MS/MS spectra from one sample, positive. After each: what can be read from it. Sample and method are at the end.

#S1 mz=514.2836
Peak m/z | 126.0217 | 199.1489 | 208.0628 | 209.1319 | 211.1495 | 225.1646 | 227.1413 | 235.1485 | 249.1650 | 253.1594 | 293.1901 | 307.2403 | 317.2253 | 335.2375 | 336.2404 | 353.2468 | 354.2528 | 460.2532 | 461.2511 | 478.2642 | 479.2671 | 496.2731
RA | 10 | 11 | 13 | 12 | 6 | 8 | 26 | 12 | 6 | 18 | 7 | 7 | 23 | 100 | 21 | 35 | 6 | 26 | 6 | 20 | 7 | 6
ion | C2H8NO3S+ | C15H19+ | - | C16H17+ | - | C17H21+ | - | C18H19+ | C19H21+ | C18H21O+ | - | - | C24H29+ | C24H31O+ | - | C24H33O2+ | - | C26H38NO4S+ | - | C26H40NO5S+ | - | C26H42NO6S+
Interpretation: [M+H]+ of C26H43NO7S; best candidate, uncertain: 7-oxo-taurodeoxycholate, CC(CCC(=O)NCCS(=O)(=O)O)C1CCC2C3C(=O)CC4CC(O)CCC4(C)C3CC(O)C12C. Likely class: Steroids and steroid derivatives. Confidence 0.70. Retention 3.9 min.
Chance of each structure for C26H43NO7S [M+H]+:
7-oxo-taurodeoxycholate, CC(CCC(=O)NCCS(=O)(=O)O)C1CCC2C3C(=O)CC4CC(O)CCC4(C)C3CC(O)C12C: 0.70
other: 0.30

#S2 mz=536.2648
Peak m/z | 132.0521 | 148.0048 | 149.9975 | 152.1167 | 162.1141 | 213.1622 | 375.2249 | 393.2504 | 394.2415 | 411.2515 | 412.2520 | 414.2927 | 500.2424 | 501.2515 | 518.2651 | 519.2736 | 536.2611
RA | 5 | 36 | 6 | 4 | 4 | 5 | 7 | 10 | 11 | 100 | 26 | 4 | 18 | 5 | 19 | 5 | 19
ion | - | C2H7NNaO3S+ | C5H5NNaOS+ | - | - | - | - | - | C22H36NO3S+ | C24H36NaO4+ | - | - | - | - | - | - | precursor
Interpretation: [M+Na]+ of C26H43NO7S; probably CC(CCC(=O)NCCS(=O)(=O)O)C1CCC2C3C(O)CC4CC(=O)CCC4(C)C3CC(O)C12C or a near isomer. Likely class: Steroids and steroid derivatives. Confidence 0.71. Retention 4.1 min.

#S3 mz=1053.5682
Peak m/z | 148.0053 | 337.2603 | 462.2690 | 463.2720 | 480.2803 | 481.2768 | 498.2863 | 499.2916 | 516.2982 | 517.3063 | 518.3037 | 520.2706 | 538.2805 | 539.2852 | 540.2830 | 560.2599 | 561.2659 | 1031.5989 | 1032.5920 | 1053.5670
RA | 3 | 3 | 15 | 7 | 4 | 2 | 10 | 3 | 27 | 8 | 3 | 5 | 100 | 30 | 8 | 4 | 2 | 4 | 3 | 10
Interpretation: Composition C52H90N2NaO14S2+; not identified further. Much of the strong signal is not assigned to this ion. Retention 4.2 min.

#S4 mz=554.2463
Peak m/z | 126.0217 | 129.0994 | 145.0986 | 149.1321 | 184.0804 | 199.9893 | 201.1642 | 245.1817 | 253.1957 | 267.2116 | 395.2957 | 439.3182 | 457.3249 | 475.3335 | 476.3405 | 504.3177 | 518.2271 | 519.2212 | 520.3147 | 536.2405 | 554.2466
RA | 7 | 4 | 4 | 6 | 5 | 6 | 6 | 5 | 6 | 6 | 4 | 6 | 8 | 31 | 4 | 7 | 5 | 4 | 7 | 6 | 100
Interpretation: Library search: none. No confident formula. Precursor loses 2 H2O to 518.2271. By mass alone: 149.1321 C11H17+. Retention 4.3 min.

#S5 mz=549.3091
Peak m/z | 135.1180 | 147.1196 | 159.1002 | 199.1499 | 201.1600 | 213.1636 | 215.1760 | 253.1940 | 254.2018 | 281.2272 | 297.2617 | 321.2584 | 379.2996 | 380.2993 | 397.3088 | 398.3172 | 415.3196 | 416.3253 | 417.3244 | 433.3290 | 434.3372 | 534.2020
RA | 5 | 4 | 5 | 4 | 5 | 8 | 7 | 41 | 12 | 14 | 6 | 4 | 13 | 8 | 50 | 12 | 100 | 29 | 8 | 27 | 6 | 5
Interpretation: Composition C27H49O9S+; not identified further. A better scan would help confirm this. Much of the strong signal is not assigned to this ion. Retention 4.3 min.

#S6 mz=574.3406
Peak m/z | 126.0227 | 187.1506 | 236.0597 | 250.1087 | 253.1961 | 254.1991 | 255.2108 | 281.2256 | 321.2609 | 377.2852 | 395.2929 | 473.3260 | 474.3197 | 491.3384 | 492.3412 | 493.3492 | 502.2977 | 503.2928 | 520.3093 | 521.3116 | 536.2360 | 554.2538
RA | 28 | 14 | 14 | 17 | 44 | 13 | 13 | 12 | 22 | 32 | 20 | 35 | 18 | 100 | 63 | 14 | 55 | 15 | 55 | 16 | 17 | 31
ion | C2H8NO3S+ | C11H23S+ | C8H14NO5S+ | C13H16NO4+ | C19H25+ | - | C19H27+ | C21H29+ | C21H37S+ | C27H37O+ | C27H39O2+ | C29H45O5+ | - | - | - | - | C29H44NO4S+ | C25H45NO7S+• | C29H46NO5S+ | - | - | -
Interpretation: C29H52NO8S+; most likely C29H51NO8S as [M+H]+. No structure assigned. Likely class: Steroids and steroid derivatives. A better scan would help confirm this. Confidence 0.91. Retention 4.3 min.
Chance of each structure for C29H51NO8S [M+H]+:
CC(CCC(O)C(C)C1CCC2C3C(O)CC4CC(O)CCC4(C)C3CC(O)C12C)C(=O)NCCS(=O)(=O)O (in silico): 0.12
other: 0.88

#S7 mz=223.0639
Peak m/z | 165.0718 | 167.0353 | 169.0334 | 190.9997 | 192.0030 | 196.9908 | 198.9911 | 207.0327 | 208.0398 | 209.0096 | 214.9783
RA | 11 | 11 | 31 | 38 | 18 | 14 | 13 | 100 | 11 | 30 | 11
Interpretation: Reads as metal adduct ion. Confidence 0.67. Retention 4.6 min.

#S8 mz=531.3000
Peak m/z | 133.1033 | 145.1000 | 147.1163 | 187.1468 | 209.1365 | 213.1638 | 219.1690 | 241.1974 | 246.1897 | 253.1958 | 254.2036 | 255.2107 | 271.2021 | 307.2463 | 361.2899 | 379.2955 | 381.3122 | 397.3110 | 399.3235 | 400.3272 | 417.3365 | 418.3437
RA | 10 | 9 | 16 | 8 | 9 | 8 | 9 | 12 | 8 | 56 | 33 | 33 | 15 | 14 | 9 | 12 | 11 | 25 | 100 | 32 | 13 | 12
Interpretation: Composition C27H47O8S+; not identified further. Retention 4.7 min.

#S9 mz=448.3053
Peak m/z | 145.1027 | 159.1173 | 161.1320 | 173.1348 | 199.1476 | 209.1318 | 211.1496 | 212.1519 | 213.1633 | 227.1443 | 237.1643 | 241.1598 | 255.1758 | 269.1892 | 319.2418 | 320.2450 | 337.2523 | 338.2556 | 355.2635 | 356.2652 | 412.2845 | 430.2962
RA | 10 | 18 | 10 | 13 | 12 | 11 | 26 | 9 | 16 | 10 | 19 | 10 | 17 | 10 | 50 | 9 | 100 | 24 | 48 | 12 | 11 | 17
ion | - | C12H15+ | C12H17+ | - | C15H19+ | C16H17+ | - | - | C16H21+ | - | C18H21+ | C17H21O+ | - | C19H25O+ | C24H31+ | - | C24H33O+ | - | C24H35O2+ | - | C26H38NO3+ | C26H40NO4+
Interpretation: [M+H]+ of C26H41NO5; best candidate, uncertain: 7-oxo-glycolithocholate, CC(CCC(=O)NCC(=O)O)C1CCC2C3C(=O)CC4CC(O)CCC4(C)C3CCC12C. Likely class: Steroids and steroid derivatives. Confidence 0.69. Retention 4.7 min.
Chance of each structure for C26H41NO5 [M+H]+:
7-oxo-glycolithocholate, CC(CCC(=O)NCC(=O)O)C1CCC2C3C(=O)CC4CC(O)CCC4(C)C3CCC12C: 0.69
other: 0.31

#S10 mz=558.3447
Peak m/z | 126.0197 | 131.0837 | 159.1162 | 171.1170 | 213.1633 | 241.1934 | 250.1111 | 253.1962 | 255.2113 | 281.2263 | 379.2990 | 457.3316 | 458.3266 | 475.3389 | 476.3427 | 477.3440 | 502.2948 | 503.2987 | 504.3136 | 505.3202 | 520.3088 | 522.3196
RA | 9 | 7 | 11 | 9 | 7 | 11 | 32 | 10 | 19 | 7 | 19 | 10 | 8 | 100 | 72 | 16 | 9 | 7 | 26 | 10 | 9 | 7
ion | - | - | C12H15+ | C13H15+ | C16H21+ | - | C10H20NO4S+ | C19H25+ | C19H27+ | C21H29+ | C27H39O+ | C29H45O4+ | C28H44NO4+ | - | C25H50NO5S+ | - | - | - | C29H46NO4S+ | C26H49O7S+ | - | -
Interpretation: Composition C29H52NO7S+; not identified further. Likely class: Steroids and steroid derivatives. Confidence 0.99. Retention 4.7 min.

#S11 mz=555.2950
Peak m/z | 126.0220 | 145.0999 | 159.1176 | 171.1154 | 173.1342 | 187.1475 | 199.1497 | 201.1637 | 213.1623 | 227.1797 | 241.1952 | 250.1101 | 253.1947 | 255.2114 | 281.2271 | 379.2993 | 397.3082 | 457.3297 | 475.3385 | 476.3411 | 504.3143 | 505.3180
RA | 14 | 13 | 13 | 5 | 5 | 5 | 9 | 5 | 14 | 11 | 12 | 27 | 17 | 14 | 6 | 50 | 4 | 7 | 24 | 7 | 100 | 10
ion | - | - | C12H15+ | - | - | C14H19+ | - | C15H21+ | - | C17H23+ | C18H25+ | - | C19H25+ | C19H27+ | - | C22H44NaOS+ | C25H42NaO2+ | C27H46NaO4+ | C27H48NaO5+ | - | - | -
Interpretation: C27H48NaO8S+; most likely C27H48O8S as [M+Na]+. No structure assigned. Likely class: Steroids and steroid derivatives. A better scan would help confirm this. Confidence 0.90. Retention 4.7 min.

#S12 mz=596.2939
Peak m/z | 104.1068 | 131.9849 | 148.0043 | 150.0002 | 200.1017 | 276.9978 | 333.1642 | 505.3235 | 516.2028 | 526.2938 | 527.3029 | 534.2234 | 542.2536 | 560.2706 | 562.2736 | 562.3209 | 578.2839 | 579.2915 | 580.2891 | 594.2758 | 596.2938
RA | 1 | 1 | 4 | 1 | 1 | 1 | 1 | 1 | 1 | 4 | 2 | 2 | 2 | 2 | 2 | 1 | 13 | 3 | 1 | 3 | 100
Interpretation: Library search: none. No confident formula. Precursor loses H2O to 578.2839. By mass alone: 104.1068 C5H14NO+. Retention 4.8 min.

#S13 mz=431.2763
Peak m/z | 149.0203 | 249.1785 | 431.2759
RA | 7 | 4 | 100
ion | C6H6NaO3+ | - | precursor
Interpretation: Ion formula probably C24H40NaO5+. A better scan would help confirm this. Confidence 0.80. Retention 4.9 min.

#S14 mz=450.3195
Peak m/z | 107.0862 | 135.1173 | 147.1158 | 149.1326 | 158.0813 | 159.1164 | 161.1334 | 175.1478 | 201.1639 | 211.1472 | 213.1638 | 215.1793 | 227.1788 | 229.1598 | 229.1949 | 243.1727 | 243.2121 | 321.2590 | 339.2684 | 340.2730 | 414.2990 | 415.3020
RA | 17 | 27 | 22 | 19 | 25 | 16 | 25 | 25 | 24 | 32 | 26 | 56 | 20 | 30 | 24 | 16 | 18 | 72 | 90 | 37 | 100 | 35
ion | C8H11+ | C10H15+ | - | C11H17+ | C7H12NO3+ (piece *C(C)CCC(=O)NCC(=O)O) | C12H15+ | C12H17+ | C13H19+ | C15H21+ | C16H19+ | C16H21+ | C16H23+ | C17H23+ | C16H21O+ | C17H25+ | - | - | C24H33+ | C24H35O+ | - | C26H40NO3+ | -
Interpretation: Likely Glycoursodeoxycholic acid, CC(CCC(=O)NCC(=O)O)C1CCC2C3C(O)CC4CC(O)CCC4(C)C3CCC12C (C26H43NO5, [M+H]+). Likely class: Steroids and steroid derivatives. Confidence 0.80. Retention 5.0 min.
Chance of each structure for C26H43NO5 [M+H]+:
Glycoursodeoxycholic acid, CC(CCC(=O)NCC(=O)O)C1CCC2C3C(O)CC4CC(O)CCC4(C)C3CCC12C: 0.80
glycodeoxycholic acid, CC(CCC(=O)NCC(=O)O)C1CCC2C3CCC4CC(O)CCC4(C)C3CC(O)C12C: 0.03
other: 0.17

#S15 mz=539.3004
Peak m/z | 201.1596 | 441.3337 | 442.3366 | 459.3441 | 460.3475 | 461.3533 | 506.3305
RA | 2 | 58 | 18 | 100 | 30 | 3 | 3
ion | - | C27H46NaO3+ | - | C27H48NaO4+ | - | - | -
Interpretation: C27H48NaO7S+; most likely C27H48O7S as [M+Na]+. No structure assigned. Likely class: Steroids and steroid derivatives. A better scan would help confirm this. Confidence 0.91. Retention 5.2 min.

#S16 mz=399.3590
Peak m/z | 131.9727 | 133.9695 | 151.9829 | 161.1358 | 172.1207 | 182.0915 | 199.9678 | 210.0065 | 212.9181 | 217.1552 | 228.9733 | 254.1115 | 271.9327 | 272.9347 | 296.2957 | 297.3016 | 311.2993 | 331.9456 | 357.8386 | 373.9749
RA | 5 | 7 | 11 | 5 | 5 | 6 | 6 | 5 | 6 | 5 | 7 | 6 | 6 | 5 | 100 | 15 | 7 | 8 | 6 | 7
ion | - | - | - | - | - | - | - | - | - | C10H21N2O3+ | - | - | - | - | C19H38NO+ | - | - | - | - | -
Interpretation: Ion formula probably C23H47N2O3+. Confidence 0.56. Retention 5.8 min.
Chance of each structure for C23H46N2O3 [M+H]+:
pendecamaine, CCCCCCCCCCCCCCCC(=O)NCCC[N+](C)(C)CC(=O)[O-]: 0.32
other: 0.68

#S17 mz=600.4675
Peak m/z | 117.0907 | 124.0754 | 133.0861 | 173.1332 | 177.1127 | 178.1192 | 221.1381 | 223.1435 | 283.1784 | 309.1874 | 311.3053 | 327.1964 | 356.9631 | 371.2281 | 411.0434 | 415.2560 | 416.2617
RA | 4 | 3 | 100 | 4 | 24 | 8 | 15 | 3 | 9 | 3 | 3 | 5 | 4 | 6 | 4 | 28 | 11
ion | C6H13O2+ | - | C6H13O3+ | - | C8H17O4+ | - | C10H21O5+ | - | - | - | - | - | - | C16H35O9+ | - | - | -
Interpretation: Tentatively Polidocanol, CCCCCCCCCCCCOCCOCCOCCOCCOCCOCCOCCOCCOCCO or a related isomer (C30H62O10, [M+NH4]+). Likely class: Organooxygen compounds. Confidence 0.69. Retention 6.5 min.
Chance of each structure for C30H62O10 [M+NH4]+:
Polidocanol, CCCCCCCCCCCCOCCOCCOCCOCCOCCOCCOCCOCCOCCO: 0.69
other: 0.31

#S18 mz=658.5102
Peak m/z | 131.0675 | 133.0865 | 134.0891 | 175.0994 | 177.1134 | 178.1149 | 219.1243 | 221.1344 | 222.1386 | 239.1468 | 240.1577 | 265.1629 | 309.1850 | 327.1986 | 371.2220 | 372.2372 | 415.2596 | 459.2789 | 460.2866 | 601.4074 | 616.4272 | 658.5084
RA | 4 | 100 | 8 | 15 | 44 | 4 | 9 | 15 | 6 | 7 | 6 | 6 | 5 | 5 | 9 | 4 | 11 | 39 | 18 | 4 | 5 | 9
ion | - | C6H13O3+ | - | C11H13NO+• | - | - | - | - | - | - | - | - | C21H25O2+ | - | - | - | - | C20H43O11+ | - | - | - | precursor
Interpretation: Ion formula probably C33H72NO11+. The call may need more than this one scan. Confidence 0.69. Retention 6.7 min.

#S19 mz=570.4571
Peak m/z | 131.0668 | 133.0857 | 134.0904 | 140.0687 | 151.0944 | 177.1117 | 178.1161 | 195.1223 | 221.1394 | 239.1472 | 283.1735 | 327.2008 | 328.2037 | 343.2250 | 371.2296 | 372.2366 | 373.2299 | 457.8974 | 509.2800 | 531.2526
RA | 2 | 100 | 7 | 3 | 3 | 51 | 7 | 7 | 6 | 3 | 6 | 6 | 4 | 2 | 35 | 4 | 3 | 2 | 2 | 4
ion | - | C6H13O3+ | - | - | - | C8H17O4+ | - | C8H19O5+ | C10H21O5+ | - | - | C14H31O8+ | - | - | - | - | - | - | - | -
Interpretation: C29H64NO9+; most likely C29H60O9 as [M+NH4]+. No structure assigned. A better scan would help confirm this. Confidence 0.89. Retention 6.8 min.
Chance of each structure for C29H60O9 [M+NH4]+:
CCCCCCCCCCCC(C)OCCOCCOCCOCCOCCOCCOCCOCCO: 0.14
CCCCCCCCCCCCCOCCOCCOCCOCCOCCOCCOCCOCCO: 0.04
other: 0.82

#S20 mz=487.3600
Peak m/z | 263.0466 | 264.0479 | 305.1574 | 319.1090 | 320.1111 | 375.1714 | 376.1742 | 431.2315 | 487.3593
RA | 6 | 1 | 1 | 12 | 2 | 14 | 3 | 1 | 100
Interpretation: Ion formula probably C25H52NaO7+. Another ion of the same compound would help confirm this. Retention 6.8 min.

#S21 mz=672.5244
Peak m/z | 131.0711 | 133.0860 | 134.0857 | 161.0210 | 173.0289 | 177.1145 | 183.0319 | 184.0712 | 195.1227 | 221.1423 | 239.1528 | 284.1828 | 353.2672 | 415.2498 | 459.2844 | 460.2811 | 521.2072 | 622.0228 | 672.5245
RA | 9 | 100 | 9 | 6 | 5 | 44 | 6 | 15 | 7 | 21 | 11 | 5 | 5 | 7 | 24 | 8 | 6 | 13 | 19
ion | C6H11O3+ | C6H13O3+ | - | - | C3H9O8+ | C11H15NO+• | - | - | C8H19O5+ | - | C13H21NO3+• | - | C21H37O4+ | - | - | - | - | - | precursor
Interpretation: Ion formula probably C34H74NO11+. The call may need more than this one scan. Confidence 0.64. Retention 7.0 min.

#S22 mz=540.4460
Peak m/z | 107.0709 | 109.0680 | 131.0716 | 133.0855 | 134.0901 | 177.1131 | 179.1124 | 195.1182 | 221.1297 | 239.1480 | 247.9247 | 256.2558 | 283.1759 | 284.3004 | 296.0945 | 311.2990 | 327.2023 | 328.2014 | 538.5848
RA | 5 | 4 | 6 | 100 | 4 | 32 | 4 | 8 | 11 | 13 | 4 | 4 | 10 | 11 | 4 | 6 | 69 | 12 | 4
ion | C4H11O3+ | - | - | - | - | - | - | - | - | C10H23O6+ | - | - | C12H27O7+ | - | - | - | C14H31O8+ | - | -
Interpretation: C28H62NO8+; most likely C28H58O8 as [M+NH4]+. No structure assigned. Likely class: Organooxygen compounds. Confidence 0.82. Retention 7.1 min.
Chance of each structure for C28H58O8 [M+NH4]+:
CCCCCCCCCCCCCCOCCOCCOCCOCCOCCOCCOCCO: 0.51
CCCCCCCCCCCCC(C)OCCOCCOCCOCCOCCOCCOCCO (in silico): 0.03
other: 0.46

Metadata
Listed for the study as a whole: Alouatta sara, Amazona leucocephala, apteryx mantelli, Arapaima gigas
Mass spectrometer: maXis
Sample: order: apterygiformes; method: positive ESI, C18, maXis qTOF; material: feces; extract: methanol (100%)
Study: BileAcid - AnimalExtracts 88 positive
